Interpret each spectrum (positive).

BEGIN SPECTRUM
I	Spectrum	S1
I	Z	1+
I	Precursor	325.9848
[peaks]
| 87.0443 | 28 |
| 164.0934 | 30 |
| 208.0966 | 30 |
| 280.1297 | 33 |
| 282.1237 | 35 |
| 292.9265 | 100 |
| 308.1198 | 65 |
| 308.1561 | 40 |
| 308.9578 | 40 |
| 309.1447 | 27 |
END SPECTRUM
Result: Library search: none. No formula scored well. Neutral losses: NH3 to 308.9578. Small ions: 87.0443 C4H7O2+. Elutes at 1.2 min.

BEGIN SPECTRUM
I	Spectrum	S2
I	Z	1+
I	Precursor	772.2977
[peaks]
| 84.0446 | 14 | C4H6NO+
| 126.0550 | 61 | C6H8NO2+
| 138.0549 | 93 | C7H8NO2+
| 144.0654 | 18 | C6H10NO3+
| 168.0655 | 36 | C8H10NO3+
| 186.0759 | 42 | C8H12NO4+
| 204.0852 | 10 |
| 276.1075 | 100 | C11H18NO7+
| 294.1175 | 4 | C11H20NO8+
| 479.1876 | 5 | C19H31N2O12+
END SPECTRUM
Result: Ion C30H50N3O20+, likely [M+H]+ of C30H49N3O20; structure open. Likely class: Organooxygen compounds. Elutes at 1.4 min.
Possible structures for C30H49N3O20 [M+H]+ (probability): CC(=O)NC1C(OC2C(CO)OC(O)C(NC(C)=O)C2OC(C)C(=O)O)OC(CO)C(OC2OC(CO)C(O)C(OC(C)C(=O)O)C2NC(C)=O)C1O (0.47); CC(=O)NC1C(OC2C(CO)OC(OC3C(CO)OC(O)C(NC(C)=O)C3OC(C)C(=O)O)C(NC(C)=O)C2OC(C)C(=O)O)OC(CO)C(O)C1O (in silico) (0.04); none of these (0.49)

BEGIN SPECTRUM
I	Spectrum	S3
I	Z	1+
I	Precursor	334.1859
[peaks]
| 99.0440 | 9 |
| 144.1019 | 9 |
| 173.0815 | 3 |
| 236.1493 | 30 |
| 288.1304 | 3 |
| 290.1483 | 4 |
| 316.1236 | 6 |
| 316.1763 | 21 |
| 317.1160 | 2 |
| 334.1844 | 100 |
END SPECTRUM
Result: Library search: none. Tentative formulas, best first: C15H28NO7+ 0.95. If right, neutral C15H27NO7, [M+H]+. If C15H28NO7+: assigned ions: 316.1763 C15H26NO6+, 236.1493 C10H22NO5+, 173.0815 C8H13O4+, 144.1019 C7H14NO2+, 99.0440 C5H7O2+. Neutral losses: H2O to 316.1763. Elutes at 1.6 min.

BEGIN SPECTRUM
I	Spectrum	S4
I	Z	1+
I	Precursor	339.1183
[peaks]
| 231.1149 | 4 |
| 257.0922 | 12 | C14H13N2O3+
| 259.1087 | 8 |
| 275.1025 | 18 | C14H15N2O4+
| 277.1183 | 6 | C14H17N2O4+
| 293.1130 | 8 | C14H17N2O5+
| 303.0974 | 12 | C15H15N2O5+
| 321.1086 | 56 | C15H17N2O6+
| 321.1474 | 6 |
| 339.1183 | 100 | C15H19N2O7+ (precursor)
END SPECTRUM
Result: Ion C15H19N2O7+, likely [M+H]+ of C15H18N2O7; structure open. Elutes at 1.6 min.

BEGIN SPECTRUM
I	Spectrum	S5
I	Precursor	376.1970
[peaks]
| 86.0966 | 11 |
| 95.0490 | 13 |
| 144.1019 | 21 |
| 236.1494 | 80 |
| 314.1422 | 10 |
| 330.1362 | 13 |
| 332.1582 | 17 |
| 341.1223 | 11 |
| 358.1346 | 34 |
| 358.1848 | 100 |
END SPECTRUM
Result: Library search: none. No formula scored well. Small ions: 144.1019 C7H14NO2+, 95.0490 C6H7O+, 86.0966 C5H12N+. Elutes at 3.1 min.

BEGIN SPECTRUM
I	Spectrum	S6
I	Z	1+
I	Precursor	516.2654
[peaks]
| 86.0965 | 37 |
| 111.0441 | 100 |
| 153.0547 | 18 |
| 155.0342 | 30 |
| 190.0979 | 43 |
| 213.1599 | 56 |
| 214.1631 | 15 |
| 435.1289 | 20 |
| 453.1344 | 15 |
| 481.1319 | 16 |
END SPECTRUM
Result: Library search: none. No formula scored well. Small ions: 155.0342 C7H7O4+, 153.0547 C8H9O3+, 111.0441 C6H7O2+, 86.0965 C5H12N+. Commonly read as 86.0965 (leucine or isoleucine immonium), though other structures fit. Elutes at 3.9 min.

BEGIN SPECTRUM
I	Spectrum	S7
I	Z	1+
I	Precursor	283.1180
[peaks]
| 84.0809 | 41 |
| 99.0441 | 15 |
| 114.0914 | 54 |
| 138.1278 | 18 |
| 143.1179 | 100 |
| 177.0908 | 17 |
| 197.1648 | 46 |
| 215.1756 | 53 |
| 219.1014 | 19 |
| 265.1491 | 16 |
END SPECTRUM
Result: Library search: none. No formula scored well. Neutral losses: CH2O2 + H2O to 219.1014. Small ions: 143.1179 C7H15N2O+, 114.0914 C6H12NO+, 99.0441 C5H7O2+, 84.0809 C5H10N+. Commonly read as 84.0809 (lysine or pipecolate immonium), though other structures fit. Elutes at 4.1 min.

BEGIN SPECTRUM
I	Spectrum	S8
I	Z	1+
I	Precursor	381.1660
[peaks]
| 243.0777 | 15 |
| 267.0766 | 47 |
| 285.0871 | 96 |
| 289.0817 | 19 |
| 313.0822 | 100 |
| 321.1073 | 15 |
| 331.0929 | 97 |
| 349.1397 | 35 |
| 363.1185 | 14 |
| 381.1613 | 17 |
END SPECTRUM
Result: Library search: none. No formula scored well. Neutral losses: CH4O to 349.1397. Elutes at 4.1 min.

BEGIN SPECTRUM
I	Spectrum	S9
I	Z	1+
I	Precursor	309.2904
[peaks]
| 84.0810 | 51 | C5H10N+
| 95.0856 | 54 | C7H11+
| 98.0965 | 48 | C6H12N+
| 112.1121 | 77 | C7H14N+
| 138.1278 | 44 | C9H16N+
| 166.1591 | 95 | C11H20N+
| 180.1747 | 78 | C12H22N+
| 223.2168 | 48 | C14H27N2+
| 251.2484 | 100 | C16H31N2+
| 291.1334 | 55 |
END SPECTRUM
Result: Ion C19H37N2O+, likely [M+H]+ of C19H36N2O; structure open. Elutes at 4.2 min.

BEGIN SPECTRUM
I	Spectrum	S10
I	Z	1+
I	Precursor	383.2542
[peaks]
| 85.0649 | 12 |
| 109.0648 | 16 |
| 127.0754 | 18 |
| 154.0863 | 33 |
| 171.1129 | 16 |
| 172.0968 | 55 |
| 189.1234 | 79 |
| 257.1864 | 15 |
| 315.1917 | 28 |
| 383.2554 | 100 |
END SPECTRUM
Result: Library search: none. Tentative formulas, best first: C20H35N2O5+ 0.57. If right, neutral C20H34N2O5, [M+H]+. If C20H35N2O5+: fragments: 315.1917 C15H27N2O5+, 257.1864 C13H25N2O3+, 189.1234 C8H17N2O3+, 172.0968 C8H14NO3+, 171.1129 C8H15N2O2+, 154.0863 C8H12NO2+, 127.0754 C7H11O2+, 109.0648 C7H9O+, 85.0649 C5H9O+. Neutral losses: C5H8 to 315.1917. Elutes at 4.5 min.

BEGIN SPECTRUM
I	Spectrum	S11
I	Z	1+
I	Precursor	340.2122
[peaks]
| 81.0701 | 26 | C6H9+
| 109.0648 | 27 | C7H9O+
| 131.0703 | 32 | C6H11O3+
| 141.0909 | 46 | C8H13O2+
| 142.0945 | 30 |
| 158.0963 | 25 | C11H12N+
| 304.1910 | 44 | C18H26NO3+
| 305.1380 | 23 |
| 322.2017 | 100 | C18H28NO4+
| 323.1491 | 21 |
END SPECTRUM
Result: Tentative composition C18H30NO5+. Elutes at 5.3 min.

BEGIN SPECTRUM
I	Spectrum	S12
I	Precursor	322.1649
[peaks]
| 154.0498 | 29 | C7H8NO3+
| 168.0653 | 15 | C8H10NO3+
| 182.0810 | 13 | C9H12NO3+
| 216.1013 | 6 | C13H14NO2+
| 258.1122 | 6 | C15H16NO3+
| 276.1592 | 41 | C16H22NO3+
| 286.1454 | 6 |
| 304.1553 | 54 |
| 304.1915 | 8 |
| 322.1651 | 100 | C17H24NO5+ (precursor)
END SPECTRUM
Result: Ion C17H24NO5+, likely [M+H]+ of C17H23NO5; structure open. Elutes at 5.3 min.

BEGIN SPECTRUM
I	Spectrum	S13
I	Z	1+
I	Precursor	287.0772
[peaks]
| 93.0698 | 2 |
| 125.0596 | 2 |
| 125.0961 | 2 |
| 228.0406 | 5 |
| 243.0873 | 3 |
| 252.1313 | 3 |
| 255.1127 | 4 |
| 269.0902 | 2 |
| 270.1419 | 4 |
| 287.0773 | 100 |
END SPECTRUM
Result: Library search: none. No formula scored well. Neutral losses: CO2 to 243.0873. Small ions: 125.0961 C8H13O+, 125.0596 C7H9O2+, 93.0698 C7H9+. Elutes at 5.3 min.

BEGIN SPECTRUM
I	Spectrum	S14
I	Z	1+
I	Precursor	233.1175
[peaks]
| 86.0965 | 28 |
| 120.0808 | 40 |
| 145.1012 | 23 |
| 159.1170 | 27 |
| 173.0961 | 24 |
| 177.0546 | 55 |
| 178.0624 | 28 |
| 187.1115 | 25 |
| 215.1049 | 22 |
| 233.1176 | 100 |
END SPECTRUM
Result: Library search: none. No formula scored well. Neutral losses: CH2O2 to 187.1115, C4H8 to 177.0546, C2H4O2 to 173.0961, C2H2O3 to 159.1170. Small ions: 159.1170 C12H15+, 86.0965 C5H12N+. Commonly read as 86.0965 (leucine or isoleucine immonium), though other structures fit. Elutes at 5.5 min.

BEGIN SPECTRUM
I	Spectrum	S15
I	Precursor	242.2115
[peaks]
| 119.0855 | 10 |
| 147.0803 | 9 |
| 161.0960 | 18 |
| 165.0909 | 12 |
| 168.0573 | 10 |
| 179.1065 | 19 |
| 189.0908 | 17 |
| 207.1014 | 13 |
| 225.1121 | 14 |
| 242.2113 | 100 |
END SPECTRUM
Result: Tentative composition C14H28NO2+. This spectrum alone may not be enough to confirm it. Some main peaks are unassigned, so the spectrum may be mixed. Elutes at 5.6 min.

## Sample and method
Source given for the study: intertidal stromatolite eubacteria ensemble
Mass spectrometer: Q Exactive
Study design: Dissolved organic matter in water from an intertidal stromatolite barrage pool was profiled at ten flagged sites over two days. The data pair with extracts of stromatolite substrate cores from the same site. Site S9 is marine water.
Setting: stromatolite barrage pool
Site: S7
Material: pool water (dissolved organic matter)
Extract: methanol (100%)
Method: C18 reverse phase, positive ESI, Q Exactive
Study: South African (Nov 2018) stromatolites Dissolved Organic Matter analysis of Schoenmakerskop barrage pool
